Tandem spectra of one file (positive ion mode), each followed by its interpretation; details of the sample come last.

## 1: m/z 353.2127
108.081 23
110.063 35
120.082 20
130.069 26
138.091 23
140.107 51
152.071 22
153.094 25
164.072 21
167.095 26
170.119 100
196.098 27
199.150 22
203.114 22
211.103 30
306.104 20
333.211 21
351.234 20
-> By mass alone: 152.071 C8H10NO2+, 108.081 C7H10N+. Elutes at 274 s.

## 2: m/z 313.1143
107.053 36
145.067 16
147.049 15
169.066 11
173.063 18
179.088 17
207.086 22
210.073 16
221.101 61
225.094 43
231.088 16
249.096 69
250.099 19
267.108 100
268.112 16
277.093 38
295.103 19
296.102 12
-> Precursor loses H2O to 295.103, 2 H2O to 277.093, CH2O2 to 267.108. Elutes at 285 s.

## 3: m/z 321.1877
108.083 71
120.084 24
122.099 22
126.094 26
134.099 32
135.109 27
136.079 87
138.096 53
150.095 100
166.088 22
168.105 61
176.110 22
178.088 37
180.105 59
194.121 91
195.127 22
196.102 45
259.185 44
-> Unknown. Elutes at 308 s.

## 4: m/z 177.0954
67.923 7
73.103 8
91.053 6 <C7H7+ loss of CH10O2S>
103.058 9 <C5H11S+ loss of C3H6O2>
105.075 24
107.052 100 <C4H11OS+ loss of C4H6O>
108.058 13
115.057 23 <C6H11S+ loss of C2H6O2>
117.035 8
121.065 7
131.051 16 <C6H11OS+ loss of C2H6O>
133.068 61 <C6H13OS+ loss of C2H4O>
142.080 10
144.062 17
145.061 8
155.081 7
165.033 7
177.096 15
-> Best ion formula, uncertain: C8H17O2S+. This scan alone may not settle the call. Estimated probability 0.72. Elutes at 301 s.

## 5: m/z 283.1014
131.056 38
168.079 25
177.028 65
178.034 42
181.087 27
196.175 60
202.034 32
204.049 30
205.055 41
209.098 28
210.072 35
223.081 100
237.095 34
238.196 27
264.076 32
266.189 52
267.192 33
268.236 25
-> Precursor loses CH2O2 to 237.095, C2H4O2 to 223.081, C6H6 to 205.055. Elutes at 276 s.

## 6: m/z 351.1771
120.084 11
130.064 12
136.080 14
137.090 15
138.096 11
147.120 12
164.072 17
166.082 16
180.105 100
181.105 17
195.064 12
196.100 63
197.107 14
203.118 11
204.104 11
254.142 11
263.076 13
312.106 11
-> No annotation. Elutes at 263 s.

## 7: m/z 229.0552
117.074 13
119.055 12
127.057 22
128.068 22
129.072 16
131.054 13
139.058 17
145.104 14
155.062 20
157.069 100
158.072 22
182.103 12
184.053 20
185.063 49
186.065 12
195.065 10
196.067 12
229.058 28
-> Unknown. Elutes at 306 s.

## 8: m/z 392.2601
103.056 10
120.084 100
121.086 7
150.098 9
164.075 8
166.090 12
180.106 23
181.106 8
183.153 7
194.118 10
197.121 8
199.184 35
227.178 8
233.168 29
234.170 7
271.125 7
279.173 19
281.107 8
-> Unassigned. Elutes at 269 s.

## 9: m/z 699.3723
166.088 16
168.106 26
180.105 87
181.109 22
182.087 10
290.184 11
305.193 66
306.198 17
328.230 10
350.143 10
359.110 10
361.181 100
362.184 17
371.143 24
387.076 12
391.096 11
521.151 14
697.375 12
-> Tentative formulas, best first: C38H50F3N4O5+ (92% of fragment height); C41H49F2N4O4+ (92% of fragment height). Elutes at 282 s.

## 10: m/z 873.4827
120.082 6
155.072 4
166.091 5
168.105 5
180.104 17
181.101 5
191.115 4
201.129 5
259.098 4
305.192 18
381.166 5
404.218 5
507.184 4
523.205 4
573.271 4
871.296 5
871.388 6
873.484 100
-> By mass alone: 120.082 C8H10N+. Elutes at 276 s.

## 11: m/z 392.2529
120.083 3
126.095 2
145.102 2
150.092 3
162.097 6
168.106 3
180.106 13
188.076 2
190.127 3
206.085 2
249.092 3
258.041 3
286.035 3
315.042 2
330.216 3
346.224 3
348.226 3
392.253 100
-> Composition C21H34N3O4+; not identified further. This scan alone may not settle the call. Elutes at 288 s.

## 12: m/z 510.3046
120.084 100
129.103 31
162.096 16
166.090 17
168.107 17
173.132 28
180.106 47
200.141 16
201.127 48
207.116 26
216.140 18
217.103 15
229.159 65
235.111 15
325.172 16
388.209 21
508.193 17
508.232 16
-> By mass alone: 173.132 C13H17+. Elutes at 287 s.

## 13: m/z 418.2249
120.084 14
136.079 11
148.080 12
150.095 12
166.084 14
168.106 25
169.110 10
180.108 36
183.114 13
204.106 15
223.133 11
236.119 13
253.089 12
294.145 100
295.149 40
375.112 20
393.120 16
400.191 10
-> Unassigned. Elutes at 305 s.

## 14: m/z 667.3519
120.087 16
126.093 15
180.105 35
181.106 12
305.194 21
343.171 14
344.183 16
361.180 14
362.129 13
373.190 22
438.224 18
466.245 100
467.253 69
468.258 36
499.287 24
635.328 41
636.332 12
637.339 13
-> Precursor loses CH2O to 637.339, CH4O to 635.328. Elutes at 293 s.

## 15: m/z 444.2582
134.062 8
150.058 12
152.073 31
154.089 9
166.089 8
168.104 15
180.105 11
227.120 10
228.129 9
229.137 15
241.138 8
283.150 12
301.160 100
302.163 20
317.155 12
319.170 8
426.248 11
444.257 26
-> Precursor loses H2O to 426.248. Elutes at 277 s.

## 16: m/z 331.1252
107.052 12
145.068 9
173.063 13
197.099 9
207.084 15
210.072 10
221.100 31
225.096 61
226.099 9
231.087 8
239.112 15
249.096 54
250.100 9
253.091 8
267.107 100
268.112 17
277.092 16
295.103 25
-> Precursor loses 2 H2O to 295.103, 3 H2O to 277.092, CH2O2 + H2O to 267.107. Elutes at 284 s.

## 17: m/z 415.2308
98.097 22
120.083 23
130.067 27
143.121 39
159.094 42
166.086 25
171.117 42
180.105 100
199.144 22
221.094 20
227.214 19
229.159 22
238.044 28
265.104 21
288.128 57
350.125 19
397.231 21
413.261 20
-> By mass alone: 171.117 C13H15+, 98.097 C6H12N+. Elutes at 271 s.

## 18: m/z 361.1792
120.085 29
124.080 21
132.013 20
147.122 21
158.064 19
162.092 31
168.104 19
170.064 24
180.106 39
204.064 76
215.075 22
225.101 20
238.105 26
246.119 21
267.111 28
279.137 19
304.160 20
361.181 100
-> No annotation. Elutes at 272 s.

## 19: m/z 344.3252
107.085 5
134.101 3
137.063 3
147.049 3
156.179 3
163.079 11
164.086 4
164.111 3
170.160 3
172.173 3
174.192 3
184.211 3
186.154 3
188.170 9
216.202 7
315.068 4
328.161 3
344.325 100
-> By mass alone: 107.085 C8H11+. Elutes at 306 s.

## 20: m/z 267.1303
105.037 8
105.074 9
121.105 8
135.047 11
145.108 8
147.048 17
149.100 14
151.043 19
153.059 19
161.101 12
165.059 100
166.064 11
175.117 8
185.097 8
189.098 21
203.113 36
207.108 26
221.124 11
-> Precursor loses CH2O2 to 221.124, C2H4O2 to 207.108, CH2O2 + H2O to 203.113. Elutes at 297 s.

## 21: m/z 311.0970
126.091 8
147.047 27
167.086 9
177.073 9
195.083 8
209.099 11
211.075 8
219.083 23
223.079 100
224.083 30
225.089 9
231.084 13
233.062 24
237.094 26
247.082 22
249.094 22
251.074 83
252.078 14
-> Precursor loses C2H4O2 to 251.074, CH2O2 + H2O to 247.082. Elutes at 275 s.

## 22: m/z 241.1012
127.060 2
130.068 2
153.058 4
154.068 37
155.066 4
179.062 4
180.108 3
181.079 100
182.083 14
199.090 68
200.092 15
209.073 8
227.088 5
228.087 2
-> Precursor loses C2H2O to 199.090, C2H4O2 to 181.079. Elutes at 263 s.

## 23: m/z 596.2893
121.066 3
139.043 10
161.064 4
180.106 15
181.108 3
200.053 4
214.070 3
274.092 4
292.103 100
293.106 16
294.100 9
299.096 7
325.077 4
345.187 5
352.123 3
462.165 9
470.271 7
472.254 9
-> Tentative formulas, best first: C30H46NO9S+ (95% of fragment height). Elutes at 288 s.

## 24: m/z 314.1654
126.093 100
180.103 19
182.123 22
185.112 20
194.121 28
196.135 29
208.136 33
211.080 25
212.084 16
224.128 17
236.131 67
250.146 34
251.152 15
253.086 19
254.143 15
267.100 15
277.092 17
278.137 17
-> Precursor loses C2H4O2 to 254.143, C5H8O4 to 182.123. Elutes at 267 s.

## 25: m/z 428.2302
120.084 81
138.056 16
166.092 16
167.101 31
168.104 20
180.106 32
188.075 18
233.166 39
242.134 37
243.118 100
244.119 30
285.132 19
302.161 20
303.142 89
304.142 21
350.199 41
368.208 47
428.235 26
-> Precursor loses C2H4O2 to 368.208. By mass alone: 138.056 C7H8NO2+. Elutes at 293 s.

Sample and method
Organisms in the study include: Homo sapiens, Rattus norvegicus
Acquired on: maXis
Preparation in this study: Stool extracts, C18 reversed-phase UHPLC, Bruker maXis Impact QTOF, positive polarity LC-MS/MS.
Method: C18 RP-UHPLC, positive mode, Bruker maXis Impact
Material: stool
Study: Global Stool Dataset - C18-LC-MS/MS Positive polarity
